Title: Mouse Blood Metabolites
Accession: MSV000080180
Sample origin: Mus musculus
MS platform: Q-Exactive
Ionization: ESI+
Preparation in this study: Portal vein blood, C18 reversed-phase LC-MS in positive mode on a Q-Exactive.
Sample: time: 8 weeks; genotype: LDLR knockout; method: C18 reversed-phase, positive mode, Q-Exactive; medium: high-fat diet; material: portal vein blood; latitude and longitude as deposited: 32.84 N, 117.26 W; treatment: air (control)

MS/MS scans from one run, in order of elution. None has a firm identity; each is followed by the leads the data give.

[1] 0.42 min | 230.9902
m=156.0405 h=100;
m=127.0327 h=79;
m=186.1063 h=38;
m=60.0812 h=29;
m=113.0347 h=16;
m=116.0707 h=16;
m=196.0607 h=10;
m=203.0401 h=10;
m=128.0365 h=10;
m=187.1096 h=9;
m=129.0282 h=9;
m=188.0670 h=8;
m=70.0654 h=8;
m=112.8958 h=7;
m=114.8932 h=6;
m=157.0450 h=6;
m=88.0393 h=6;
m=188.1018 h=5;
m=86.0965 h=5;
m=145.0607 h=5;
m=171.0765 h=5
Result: No confident formula. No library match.

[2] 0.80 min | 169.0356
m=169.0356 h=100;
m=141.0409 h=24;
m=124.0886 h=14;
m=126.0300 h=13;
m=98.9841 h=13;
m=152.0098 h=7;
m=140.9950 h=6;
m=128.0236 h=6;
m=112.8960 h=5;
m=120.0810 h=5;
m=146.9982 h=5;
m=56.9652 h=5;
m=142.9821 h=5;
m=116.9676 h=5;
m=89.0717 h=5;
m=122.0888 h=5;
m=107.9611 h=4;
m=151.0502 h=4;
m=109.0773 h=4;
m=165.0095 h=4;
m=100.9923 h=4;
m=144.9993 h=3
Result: Tentatively Uric acid, O=c1[nH]c(=O)c2[nH]c(O)nc2[nH]1 (C5H4N4O3, [M+H]+).

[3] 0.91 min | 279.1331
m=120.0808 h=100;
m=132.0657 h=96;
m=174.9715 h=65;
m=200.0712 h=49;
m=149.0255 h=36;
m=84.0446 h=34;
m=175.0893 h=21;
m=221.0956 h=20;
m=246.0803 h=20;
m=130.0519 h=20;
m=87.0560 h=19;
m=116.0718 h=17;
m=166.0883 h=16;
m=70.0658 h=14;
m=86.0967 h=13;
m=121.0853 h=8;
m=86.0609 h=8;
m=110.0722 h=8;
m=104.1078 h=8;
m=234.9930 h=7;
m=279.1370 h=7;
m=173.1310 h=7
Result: By mass alone: 132.0657 C5H10NO3+, 120.0808 C8H10N+, 116.0718 C5H10NO2+, 104.1078 C5H14NO+, 87.0560 C3H7N2O+, 86.0967 C5H12N+, 86.0609 C4H8NO+, 84.0446 C4H6NO+, 70.0658 C4H8N+. No confident formula. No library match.

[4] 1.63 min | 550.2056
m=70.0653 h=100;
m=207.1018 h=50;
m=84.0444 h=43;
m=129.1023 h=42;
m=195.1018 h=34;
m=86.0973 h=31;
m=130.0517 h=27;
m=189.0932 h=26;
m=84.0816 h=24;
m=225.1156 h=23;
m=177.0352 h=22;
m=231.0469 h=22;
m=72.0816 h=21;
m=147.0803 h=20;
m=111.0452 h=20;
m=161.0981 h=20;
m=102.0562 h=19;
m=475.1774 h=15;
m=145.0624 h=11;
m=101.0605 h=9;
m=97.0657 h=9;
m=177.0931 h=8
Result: By mass alone: 111.0452 C6H7O2+, 101.0605 C5H9O2+, 97.0657 C6H9O+, 86.0973 C5H12N+, 84.0816 C5H10N+, 84.0444 C4H6NO+, 72.0816 C4H10N+, 70.0653 C4H8N+. No confident formula. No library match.

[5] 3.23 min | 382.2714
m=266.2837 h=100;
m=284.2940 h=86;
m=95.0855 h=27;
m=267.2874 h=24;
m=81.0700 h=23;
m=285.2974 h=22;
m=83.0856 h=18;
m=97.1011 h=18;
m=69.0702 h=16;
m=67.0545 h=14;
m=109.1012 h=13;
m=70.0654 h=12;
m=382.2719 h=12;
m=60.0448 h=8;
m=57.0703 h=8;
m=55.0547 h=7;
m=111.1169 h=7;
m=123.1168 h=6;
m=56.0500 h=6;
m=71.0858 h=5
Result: [M+H]+ of SPBP 18:0;O2, C18H40NO5P.
Peak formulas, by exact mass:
  55.0547 = C4H7+
  56.0500 = C3H6N+
  57.0703 = C4H9+
  60.0448 = C2H6NO+
  67.0545 = C5H7+
  69.0702 = C5H9+
  70.0654 = C4H8N+
  71.0858 = C5H11+
  81.0700 = C6H9+
  83.0856 = C6H11+
  95.0855 = C7H11+
  97.1011 = C7H13+
  109.1012 = C8H13+
  111.1169 = C8H15+
  123.1168 = C9H15+
  284.2940 = C18H38NO+ (H3PO4 lost)
  382.2719 = C18H41NO5P+ precursor

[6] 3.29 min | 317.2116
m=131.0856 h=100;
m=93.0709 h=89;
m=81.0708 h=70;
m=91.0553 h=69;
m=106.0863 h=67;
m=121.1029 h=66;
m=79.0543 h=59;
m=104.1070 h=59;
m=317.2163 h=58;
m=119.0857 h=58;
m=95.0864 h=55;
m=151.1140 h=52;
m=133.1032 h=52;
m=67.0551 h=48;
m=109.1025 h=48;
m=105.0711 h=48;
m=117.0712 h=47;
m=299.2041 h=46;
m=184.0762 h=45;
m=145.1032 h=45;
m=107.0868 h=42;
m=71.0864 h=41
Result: By mass alone: 131.0856 C10H11+, 119.0857 C9H11+, 106.0863 C4H12NO2+, 105.0711 C8H9+, 104.1070 C5H14NO+, 95.0864 C7H11+, 93.0709 C7H9+, 91.0553 C7H7+, 81.0708 C6H9+, 79.0543 C6H7+, 71.0864 C5H11+, 67.0551 C5H7+. No confident formula. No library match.

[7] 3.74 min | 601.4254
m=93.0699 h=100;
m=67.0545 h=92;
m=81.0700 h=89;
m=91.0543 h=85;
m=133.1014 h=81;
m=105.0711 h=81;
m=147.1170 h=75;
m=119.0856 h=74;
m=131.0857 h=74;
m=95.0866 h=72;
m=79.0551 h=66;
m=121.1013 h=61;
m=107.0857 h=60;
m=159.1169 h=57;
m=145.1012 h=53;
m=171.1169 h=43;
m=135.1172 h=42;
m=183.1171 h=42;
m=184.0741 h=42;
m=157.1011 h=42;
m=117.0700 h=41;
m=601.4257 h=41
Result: By mass alone: 171.1169 C13H15+, 159.1169 C12H15+, 157.1011 C12H13+, 147.1170 C11H15+, 145.1012 C11H13+, 135.1172 C10H15+, 133.1014 C10H13+, 131.0857 C10H11+, 121.1013 C9H13+, 119.0856 C9H11+, 117.0700 C9H9+, 107.0857 C8H11+, 95.0866 C7H11+, 93.0699 C7H9+, 91.0543 C7H7+, 81.0700 C6H9+, 79.0551 C6H7+, 67.0545 C5H7+. No confident formula. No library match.

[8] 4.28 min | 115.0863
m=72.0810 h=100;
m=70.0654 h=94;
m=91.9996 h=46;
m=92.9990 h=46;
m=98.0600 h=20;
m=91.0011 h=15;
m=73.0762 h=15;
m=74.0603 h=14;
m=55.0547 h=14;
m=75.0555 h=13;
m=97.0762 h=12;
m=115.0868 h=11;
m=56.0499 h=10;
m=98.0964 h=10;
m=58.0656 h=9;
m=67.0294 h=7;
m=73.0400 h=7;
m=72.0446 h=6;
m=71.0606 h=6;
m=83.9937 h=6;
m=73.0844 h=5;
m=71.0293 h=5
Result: C5H11N2O+; most likely C5H10N2O as [M+H]+. No structure assigned.
Peak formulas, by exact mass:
  55.0547 = C4H7+ (CH4N2O lost)
  56.0499 = C3H6N+ (C2H5NO lost)
  58.0656 = C3H8N+ (C2H3NO lost)
  67.0294 = C3H3N2+ (C2H8O lost)
  70.0654 = C4H8N+ (CH3NO lost)
  71.0606 = C3H7N2+ (C2H4O lost)
  72.0446 = C3H6NO+ (C2H5N lost)
  72.0810 = C4H10N+ (HNCO lost)
  73.0400 = C2H5N2O+ (C3H6 lost)
  73.0762 = C3H9N2+ (C2H2O lost)
  74.0603 = C3H8NO+ (C2H3N lost)
  75.0555 = C2H7N2O+ (C3H4 lost)
  97.0762 = C5H9N2+ (H2O lost)
  98.0600 = C5H8NO+ (NH3 lost)
  115.0868 = C5H11N2O+ precursor

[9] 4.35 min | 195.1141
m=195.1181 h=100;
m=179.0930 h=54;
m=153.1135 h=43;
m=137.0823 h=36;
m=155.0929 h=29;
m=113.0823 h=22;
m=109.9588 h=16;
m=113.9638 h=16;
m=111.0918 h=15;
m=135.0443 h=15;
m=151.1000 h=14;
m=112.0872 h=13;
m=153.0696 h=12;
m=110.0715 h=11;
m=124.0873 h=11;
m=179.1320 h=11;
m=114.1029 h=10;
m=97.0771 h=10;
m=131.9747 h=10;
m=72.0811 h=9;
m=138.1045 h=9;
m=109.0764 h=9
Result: By mass alone: 111.0918 C6H11N2+, 109.0764 C6H9N2+, 97.0771 C5H9N2+, 72.0811 C4H10N+. No confident formula. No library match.

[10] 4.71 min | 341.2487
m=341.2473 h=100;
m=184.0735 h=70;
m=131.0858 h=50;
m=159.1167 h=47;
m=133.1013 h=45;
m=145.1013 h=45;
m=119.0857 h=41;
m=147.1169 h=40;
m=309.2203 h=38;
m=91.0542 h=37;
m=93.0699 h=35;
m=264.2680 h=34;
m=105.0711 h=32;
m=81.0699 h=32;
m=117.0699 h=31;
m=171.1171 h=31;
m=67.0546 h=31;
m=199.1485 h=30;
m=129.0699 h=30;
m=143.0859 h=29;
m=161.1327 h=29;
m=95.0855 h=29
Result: By mass alone: 171.1171 C13H15+, 161.1327 C12H17+, 159.1167 C12H15+, 147.1169 C11H15+, 145.1013 C11H13+, 143.0859 C11H11+, 133.1013 C10H13+, 131.0858 C10H11+, 129.0699 C10H9+, 119.0857 C9H11+, 117.0699 C9H9+, 105.0711 C8H9+, 95.0855 C7H11+, 93.0699 C7H9+, 91.0542 C7H7+, 81.0699 C6H9+, 67.0546 C5H7+. No confident formula. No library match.

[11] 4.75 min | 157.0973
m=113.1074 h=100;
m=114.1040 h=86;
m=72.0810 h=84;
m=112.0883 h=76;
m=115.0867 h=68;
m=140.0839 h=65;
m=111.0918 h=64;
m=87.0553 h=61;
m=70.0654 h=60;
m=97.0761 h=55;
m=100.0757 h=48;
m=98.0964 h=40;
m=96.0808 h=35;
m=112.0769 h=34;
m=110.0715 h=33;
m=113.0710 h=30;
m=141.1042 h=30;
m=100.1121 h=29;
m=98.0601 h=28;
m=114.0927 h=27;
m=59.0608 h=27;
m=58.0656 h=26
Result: C7H13N2O2+; most likely C7H12N2O2 as [M+H]+. No structure assigned.
Peak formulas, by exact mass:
  58.0656 = C3H8N+ (C4H5NO2 lost)
  59.0608 = C2H7N2+ (C5H6O2 lost)
  70.0654 = C4H8N+ (C3H5NO2 lost)
  72.0810 = C4H10N+ (C3H3NO2 lost)
  87.0553 = C3H7N2O+ (C4H6O lost)
  96.0808 = C6H10N+ (CH3NO2 lost)
  97.0761 = C5H9N2+ (C2H4O2 lost)
  98.0601 = C5H8NO+ (C2H5NO lost)
  98.0964 = C6H12N+ (CHNO2 lost)
  100.0757 = C5H10NO+ (C2H3NO lost)
  111.0918 = C6H11N2+ (CH2O2 lost)
  112.0769 = C6H10NO+ (CH3NO lost)
  113.0710 = C5H9N2O+ (C2H4O lost)
  113.1074 = C6H13N2+ (CO2 lost)
  115.0867 = C5H11N2O+ (C2H2O lost)

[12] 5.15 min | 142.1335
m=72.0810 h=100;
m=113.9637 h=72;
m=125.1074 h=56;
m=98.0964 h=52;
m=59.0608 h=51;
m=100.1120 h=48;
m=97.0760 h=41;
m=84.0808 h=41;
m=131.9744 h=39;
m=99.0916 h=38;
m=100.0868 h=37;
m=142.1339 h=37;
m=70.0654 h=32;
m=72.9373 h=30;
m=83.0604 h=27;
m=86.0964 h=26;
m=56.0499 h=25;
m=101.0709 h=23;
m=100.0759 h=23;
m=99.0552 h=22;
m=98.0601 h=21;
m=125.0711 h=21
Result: C7H16N3+; most likely C7H15N3 as [M+H]+. No structure assigned.
Peak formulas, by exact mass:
  56.0499 = C3H6N+ (C4H10N2 lost)
  59.0608 = C2H7N2+ (C5H9N lost)
  70.0654 = C4H8N+ (C3H8N2 lost)
  72.0810 = C4H10N+ (C3H6N2 lost)
  83.0604 = C4H7N2+ (C3H9N lost)
  84.0808 = C5H10N+ (C2H6N2 lost)
  86.0964 = C5H12N+ (C2H4N2 lost)
  97.0760 = C5H9N2+ (C2H7N lost)
  98.0964 = C6H12N+ (CH4N2 lost)
  99.0916 = C5H11N2+ (C2H5N lost)
  100.0868 = C4H10N3+ (C3H6 lost)
  100.1120 = C6H14N+ (CH2N2 lost)
  125.1074 = C7H13N2+ (NH3 lost)
  142.1339 = C7H16N3+ precursor

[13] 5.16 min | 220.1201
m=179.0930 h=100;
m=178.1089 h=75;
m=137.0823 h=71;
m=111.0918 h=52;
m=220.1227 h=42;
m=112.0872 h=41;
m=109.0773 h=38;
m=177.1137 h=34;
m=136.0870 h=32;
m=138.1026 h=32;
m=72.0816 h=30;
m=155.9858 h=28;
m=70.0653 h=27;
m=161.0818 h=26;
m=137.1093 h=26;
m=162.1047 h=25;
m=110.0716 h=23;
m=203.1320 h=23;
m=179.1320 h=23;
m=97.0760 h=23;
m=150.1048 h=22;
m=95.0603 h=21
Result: Tentative composition C10H14N5O+.
Peak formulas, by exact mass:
  70.0653 = C4H8N+ (C6H6N4O lost)
  72.0816 = C4H10N+ (C6H4N4O lost)
  95.0603 = C5H7N2+ (C5H7N3O lost)
  97.0760 = C5H9N2+ (C5H5N3O lost)
  109.0773 = C6H9N2+ (C4H5N3O lost)
  110.0716 = C5H8N3+ (C5H6N2O lost)
  111.0918 = C6H11N2+ (C4H3N3O lost)
  112.0872 = C5H10N3+ (C5H4N2O lost)
  136.0870 = C7H10N3+ (C3H4N2O lost)
  137.0823 = C6H9N4+ (C4H5NO lost)
  138.1026 = C7H12N3+ (C3H2N2O lost)
  161.0818 = C8H9N4+ (C2H5NO lost)
  178.1089 = C8H12N5+ (C2H2O lost)
  179.0930 = C8H11N4O+ (C2H3N lost)

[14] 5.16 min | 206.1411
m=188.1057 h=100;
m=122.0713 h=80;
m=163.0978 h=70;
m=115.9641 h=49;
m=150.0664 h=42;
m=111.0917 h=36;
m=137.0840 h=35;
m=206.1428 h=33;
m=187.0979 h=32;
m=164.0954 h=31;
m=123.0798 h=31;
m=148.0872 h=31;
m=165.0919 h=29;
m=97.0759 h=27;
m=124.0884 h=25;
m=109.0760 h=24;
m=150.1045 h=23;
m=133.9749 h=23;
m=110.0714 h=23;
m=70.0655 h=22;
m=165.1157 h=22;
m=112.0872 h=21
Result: Tentative composition C10H16N5+.
Peak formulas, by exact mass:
  70.0655 = C4H8N+ (C6H8N4 lost)
  97.0759 = C5H9N2+ (C5H7N3 lost)
  109.0760 = C6H9N2+ (C4H7N3 lost)
  110.0714 = C5H8N3+ (C5H8N2 lost)
  111.0917 = C6H11N2+ (C4H5N3 lost)
  112.0872 = C5H10N3+ (C5H6N2 lost)
  122.0713 = C6H8N3+ (C4H8N2 lost)
  123.0798 = C6H9N3+•
  148.0872 = C8H10N3+ (C2H6N2 lost)
  163.0978 = C8H11N4+ (C2H5N lost)
  188.1057 = C10H12N4+•

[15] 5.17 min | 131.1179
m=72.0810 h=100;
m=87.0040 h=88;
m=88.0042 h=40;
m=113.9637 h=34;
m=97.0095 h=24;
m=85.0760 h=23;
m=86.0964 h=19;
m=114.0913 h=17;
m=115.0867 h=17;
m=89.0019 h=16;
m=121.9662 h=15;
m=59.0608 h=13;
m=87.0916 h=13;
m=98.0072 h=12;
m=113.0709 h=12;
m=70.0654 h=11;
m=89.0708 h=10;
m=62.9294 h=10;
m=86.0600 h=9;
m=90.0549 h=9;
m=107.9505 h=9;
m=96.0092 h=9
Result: [M+H]+ of C6H14N2O; a weak lead is N-acetylputrescine, CC(=O)NCCCCN or something close to it. Some main peaks are unassigned, so the spectrum may be mixed.
